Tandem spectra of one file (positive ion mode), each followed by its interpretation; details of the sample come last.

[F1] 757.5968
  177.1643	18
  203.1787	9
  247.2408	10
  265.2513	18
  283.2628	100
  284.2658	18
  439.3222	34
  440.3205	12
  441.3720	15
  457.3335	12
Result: Unassigned. tR 8.2 min.

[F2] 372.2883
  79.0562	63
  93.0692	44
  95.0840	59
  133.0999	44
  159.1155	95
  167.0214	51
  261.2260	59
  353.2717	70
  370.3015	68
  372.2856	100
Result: Best ion formula, uncertain: C24H38NO2+. Some main peaks are unassigned, so the spectrum may be mixed. tR 8.3 min.

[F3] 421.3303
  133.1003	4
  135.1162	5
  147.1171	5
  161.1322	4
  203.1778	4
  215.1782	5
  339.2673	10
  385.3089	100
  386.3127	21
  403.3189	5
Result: Tentatively CCOC(=O)CCC(C)C1CCC2C3CCC4CC(O)CCC4(C)C3CC(O)C12C or a related isomer (C26H44O4, [M+H]+). Class: Steroids and steroid derivatives. Estimated probability 0.67. tR 8.3 min.
Possible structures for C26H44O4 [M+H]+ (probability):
- CCOC(=O)CCC(C)C1CCC2C3CCC4CC(O)CCC4(C)C3CC(O)C12C (0.20)
- CCOC(=O)CCC(C)C1CCC2C3CC(O)C4CC(O)CCC4(C)C3CCC12C (0.06)
- CCOC(=O)CCC(C)C1CCC2C3C(O)CC4CC(O)CCC4(C)C3CCC12C (0.05)
- not listed (0.69)
Peak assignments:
- 133.1003 C10H13+
- 135.1162 C10H15+
- 161.1322 C12H17+
- 203.1778 C15H23+
- 215.1782 C16H23+
- 339.2673 C24H35O+
- 385.3089 C26H41O2+
- 403.3189 C26H43O3+

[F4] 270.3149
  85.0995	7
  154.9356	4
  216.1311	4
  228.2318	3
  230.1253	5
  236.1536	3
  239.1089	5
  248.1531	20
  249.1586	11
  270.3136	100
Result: Best ion formula, uncertain: C18H40N+. tR 8.4 min.

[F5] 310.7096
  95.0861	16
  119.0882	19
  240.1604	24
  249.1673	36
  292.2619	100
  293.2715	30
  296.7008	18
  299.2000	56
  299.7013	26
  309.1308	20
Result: Fragments with one fitting formula: 95.0861 C7H11+. tR 8.4 min.

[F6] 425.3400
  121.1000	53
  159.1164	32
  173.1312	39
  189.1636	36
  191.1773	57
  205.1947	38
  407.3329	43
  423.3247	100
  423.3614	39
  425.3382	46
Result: Best ion formula, uncertain: C29H45O2+. Estimated probability 0.77. tR 8.4 min.
Peak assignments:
- 121.1000 C9H13+
- 159.1164 C12H15+
- 173.1312 C13H17+
- 189.1636 C14H21+
- 191.1773 C14H23+
- 205.1947 C15H25+
- 425.3382 C29H45O2+ (precursor)

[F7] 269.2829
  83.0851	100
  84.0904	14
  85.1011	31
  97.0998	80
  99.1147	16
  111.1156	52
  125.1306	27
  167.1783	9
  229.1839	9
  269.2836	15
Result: Candidate ion formulas, none certain: C18H37O+, score 0.78. The first would be C18H36O as [M+H]+. Assuming C18H37O+: fragment formulas: 167.1783 C12H23+, 111.1156 C8H15+, 97.0998 C7H13+, 85.1011 C6H13+, 83.0851 C6H11+. tR 8.5 min.

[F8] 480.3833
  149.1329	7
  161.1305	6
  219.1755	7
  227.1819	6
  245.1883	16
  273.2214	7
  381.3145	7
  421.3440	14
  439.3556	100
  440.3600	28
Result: Candidate ion formulas, none certain: C32H50NO2+, score 0.70. Assuming C32H50NO2+: peaks explained: 439.3556 C30H47O2+, 421.3440 C30H45O+, 381.3145 C27H41O+, 273.2214 C19H29O+, 245.1883 C17H25O+, 161.1305 C12H17+. tR 8.6 min.

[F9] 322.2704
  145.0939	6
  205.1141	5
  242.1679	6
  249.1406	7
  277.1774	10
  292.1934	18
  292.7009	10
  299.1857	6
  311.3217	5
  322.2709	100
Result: Best ion formula, uncertain: C18H37NNaO2+. This ion alone may not settle the call. tR 8.6 min.

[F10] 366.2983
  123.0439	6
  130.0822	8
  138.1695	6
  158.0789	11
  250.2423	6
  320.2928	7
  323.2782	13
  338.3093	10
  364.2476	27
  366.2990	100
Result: Best ion formula, uncertain: C22H40NO3+. This scan alone may not settle the call. tR 8.6 min.

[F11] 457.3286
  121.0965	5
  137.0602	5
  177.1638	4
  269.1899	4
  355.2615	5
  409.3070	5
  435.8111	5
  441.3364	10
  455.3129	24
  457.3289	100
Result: Best ion formula, uncertain: C29H45O4+. This scan alone may not settle the call. tR 8.6 min.

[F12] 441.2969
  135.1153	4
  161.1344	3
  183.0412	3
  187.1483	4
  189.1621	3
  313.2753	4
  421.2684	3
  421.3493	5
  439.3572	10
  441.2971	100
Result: Best ion formula, uncertain: C26H42NaO4+. This ion alone may not settle the call. tR 8.7 min.

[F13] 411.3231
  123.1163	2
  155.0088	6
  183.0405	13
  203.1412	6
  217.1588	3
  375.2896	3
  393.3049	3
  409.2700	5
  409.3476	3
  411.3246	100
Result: Best ion formula, uncertain: C28H43O2+. This scan alone may not settle the call. tR 8.7 min.

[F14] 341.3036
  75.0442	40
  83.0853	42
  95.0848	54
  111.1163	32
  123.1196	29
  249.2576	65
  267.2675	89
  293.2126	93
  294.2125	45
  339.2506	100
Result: Fragments with one fitting formula: 111.1163 C8H15+, 95.0848 C7H11+, 83.0853 C6H11+, 75.0442 C3H7O2+. tR 8.7 min.

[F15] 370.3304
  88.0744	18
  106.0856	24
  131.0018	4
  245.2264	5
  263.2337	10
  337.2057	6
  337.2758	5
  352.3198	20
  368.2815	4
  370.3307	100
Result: Tentatively the lipid FA 18:1 amide of diethanolamine (C22H43NO3, [M+H]+). Estimated probability 0.58. tR 8.8 min.
Peak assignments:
- 88.0744 C4H10NO+
- 106.0856 C4H12NO2+
- 352.3198 C22H42NO2+

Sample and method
Organism or sample type: Mus musculus
Instrument: Bruker impact HD (Q-TOF)
Preparation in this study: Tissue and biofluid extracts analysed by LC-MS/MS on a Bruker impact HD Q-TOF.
Time: embryonic day 17.5
Treatment: poly(I:C) (maternal immune stimulation)
Material: feces
Project: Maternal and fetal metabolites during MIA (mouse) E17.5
Tags: Microbiome, pregnancy, fetomaternal
